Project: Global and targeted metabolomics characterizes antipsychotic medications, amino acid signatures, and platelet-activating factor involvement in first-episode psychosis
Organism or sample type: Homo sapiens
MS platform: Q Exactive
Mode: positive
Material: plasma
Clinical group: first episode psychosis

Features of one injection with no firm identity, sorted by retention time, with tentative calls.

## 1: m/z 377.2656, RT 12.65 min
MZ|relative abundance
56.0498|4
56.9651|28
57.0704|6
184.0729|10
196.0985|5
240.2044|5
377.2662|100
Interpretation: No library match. Formula: undetermined. By mass alone: 57.0704 C4H9+, 56.0498 C3H6N+.

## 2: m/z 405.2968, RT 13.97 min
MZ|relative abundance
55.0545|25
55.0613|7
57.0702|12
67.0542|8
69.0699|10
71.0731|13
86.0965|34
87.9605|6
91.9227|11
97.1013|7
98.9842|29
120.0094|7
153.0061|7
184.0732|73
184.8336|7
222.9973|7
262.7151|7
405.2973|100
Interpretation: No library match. Formula: undetermined. By mass alone: 97.1013 C7H13+, 86.0965 C5H12N+, 69.0699 C5H9+, 67.0542 C5H7+, 57.0702 C4H9+, 55.0545 C4H7+.

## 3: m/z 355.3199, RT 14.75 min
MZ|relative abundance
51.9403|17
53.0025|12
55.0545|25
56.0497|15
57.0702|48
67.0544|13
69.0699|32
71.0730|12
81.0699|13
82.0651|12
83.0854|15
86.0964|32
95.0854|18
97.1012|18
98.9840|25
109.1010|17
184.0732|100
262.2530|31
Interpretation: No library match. Formula: undetermined. By mass alone: 109.1010 C8H13+, 97.1012 C7H13+, 95.0854 C7H11+, 86.0964 C5H12N+, 69.0699 C5H9+, 57.0702 C4H9+, 56.0497 C3H6N+, 55.0545 C4H7+.
